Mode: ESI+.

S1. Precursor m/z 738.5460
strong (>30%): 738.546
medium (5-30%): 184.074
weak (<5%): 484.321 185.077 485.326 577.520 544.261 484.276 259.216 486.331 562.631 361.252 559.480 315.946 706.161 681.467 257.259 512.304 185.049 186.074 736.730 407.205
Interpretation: A weak lead: PC O-34:5, C42H76NO7P, [M+H]+. A better scan would help confirm this. Retention 505 s.
Peak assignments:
184.074 C5H15NO4P+
484.321 C26H47NO5P+
486.331 C26H49NO5P+
577.520 C37H69O4+ (C5H8NO3P lost)
738.546 C42H77NO7P+ precursor

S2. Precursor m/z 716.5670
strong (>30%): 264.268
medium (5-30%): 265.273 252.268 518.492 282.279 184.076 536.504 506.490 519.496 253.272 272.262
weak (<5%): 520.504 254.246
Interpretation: Probably HexCer 34:1;O3, C40H77NO9, as [M+H]+. Retention 506 s.
Peak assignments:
184.076 C12H10NO+
252.268 C17H34N+
264.268 C18H34N+
282.279 C18H36NO+
506.490 C33H64NO2+
518.492 C34H64NO2+ (C6H14O7 lost)
536.504 C34H66NO3+ (C6H12O6 lost)

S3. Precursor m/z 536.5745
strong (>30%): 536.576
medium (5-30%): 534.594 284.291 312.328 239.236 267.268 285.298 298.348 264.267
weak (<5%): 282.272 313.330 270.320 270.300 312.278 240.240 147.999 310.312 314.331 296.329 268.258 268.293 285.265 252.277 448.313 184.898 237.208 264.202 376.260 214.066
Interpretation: Tentative composition C36H74NO+. A better scan would help confirm this. Retention 508 s.

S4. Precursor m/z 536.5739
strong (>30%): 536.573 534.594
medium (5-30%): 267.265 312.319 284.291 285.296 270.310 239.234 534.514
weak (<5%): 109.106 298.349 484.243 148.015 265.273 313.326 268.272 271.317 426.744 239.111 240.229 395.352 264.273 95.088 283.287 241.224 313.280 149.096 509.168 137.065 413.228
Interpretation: Tentative composition C36H74NO+. A better scan would help confirm this. Much of the strong signal is not assigned to this ion. Retention 510 s.

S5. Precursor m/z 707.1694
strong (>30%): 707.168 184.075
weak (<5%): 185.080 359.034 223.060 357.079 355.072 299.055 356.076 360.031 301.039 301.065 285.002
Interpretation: Likely siloxane background ion. A better scan would help confirm this. Retention 513 s.

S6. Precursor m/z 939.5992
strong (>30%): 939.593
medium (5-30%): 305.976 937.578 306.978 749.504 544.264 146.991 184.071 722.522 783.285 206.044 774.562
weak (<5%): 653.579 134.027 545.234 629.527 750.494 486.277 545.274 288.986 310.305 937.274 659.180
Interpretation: Tentative composition C51H88O13P+. A better scan would help confirm this. Retention 517 s.

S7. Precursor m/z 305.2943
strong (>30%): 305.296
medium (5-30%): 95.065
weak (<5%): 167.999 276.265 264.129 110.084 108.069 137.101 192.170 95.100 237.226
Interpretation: Composition C20H37N2+; not identified further. A better scan would help confirm this. Retention 518 s.

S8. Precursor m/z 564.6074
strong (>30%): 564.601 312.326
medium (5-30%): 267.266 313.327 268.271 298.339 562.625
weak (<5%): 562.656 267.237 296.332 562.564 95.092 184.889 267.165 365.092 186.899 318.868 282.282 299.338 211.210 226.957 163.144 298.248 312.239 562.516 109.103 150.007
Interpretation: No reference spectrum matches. Ranked ion formulas (unconfirmed): C38H78NO+ (29% of fragment height). Retention 526 s.

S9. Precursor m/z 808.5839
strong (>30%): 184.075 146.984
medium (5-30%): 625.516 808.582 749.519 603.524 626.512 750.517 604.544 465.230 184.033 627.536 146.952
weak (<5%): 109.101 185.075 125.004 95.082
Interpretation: A weak lead: PC 38:5, C46H82NO8P, [M+H]+. A better scan would help confirm this. Retention 528 s.
Peak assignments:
109.101 C8H13+
146.984 C4H4O4P+
184.075 C12H10NO+
627.536 C41H71O4+ (C5H12NO4P lost)
808.582 C46H83NO8P+ precursor

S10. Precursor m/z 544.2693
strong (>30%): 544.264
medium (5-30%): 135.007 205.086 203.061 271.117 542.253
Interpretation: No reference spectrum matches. Ranked ion formulas (unconfirmed): C28H43NNaO6S+ (100% of fragment height). Retention 545 s.

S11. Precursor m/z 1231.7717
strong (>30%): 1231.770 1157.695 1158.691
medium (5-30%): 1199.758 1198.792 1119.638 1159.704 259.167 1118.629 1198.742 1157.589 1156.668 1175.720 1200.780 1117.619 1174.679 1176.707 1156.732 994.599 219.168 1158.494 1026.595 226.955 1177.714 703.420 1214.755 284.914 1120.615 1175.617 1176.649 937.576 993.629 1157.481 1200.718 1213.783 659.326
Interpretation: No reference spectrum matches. No formula scored well. Precursor loses NH3 to 1214.755, C4H8 to 1175.720. Retention 546 s.

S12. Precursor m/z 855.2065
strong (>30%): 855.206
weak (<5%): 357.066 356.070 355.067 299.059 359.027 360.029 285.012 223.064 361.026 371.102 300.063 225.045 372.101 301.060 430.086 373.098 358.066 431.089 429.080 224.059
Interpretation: Tentative composition C42H40NaO18+. A better scan would help confirm this. Retention 555 s.
Peak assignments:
355.067 C15H15O10+
359.027 C13H11O12+
371.102 C25H16NaO2+
855.206 C42H40NaO18+ precursor

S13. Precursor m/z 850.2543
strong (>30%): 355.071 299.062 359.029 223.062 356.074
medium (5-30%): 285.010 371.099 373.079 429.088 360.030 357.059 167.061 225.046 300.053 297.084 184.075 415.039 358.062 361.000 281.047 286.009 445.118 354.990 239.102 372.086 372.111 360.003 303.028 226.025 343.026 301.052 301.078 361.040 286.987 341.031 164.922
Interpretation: Likely siloxane background ion. Retention 557 s.

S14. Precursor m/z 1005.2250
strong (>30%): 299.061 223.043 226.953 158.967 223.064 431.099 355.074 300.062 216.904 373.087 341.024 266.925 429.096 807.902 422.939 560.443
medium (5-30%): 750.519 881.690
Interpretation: Likely siloxane background ion. A better scan would help confirm this. Retention 560 s.

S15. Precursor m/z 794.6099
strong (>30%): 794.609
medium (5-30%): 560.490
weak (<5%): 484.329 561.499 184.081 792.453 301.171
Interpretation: Tentative composition C46H85NO7P+. A better scan would help confirm this. Retention 564 s.

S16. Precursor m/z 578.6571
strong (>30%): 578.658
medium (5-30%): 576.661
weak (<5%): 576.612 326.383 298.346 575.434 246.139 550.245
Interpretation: Tentative composition C40H84N+. Retention 567 s.

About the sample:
Source given for the study: animalia
Mass spectrometer: maXis
Preparation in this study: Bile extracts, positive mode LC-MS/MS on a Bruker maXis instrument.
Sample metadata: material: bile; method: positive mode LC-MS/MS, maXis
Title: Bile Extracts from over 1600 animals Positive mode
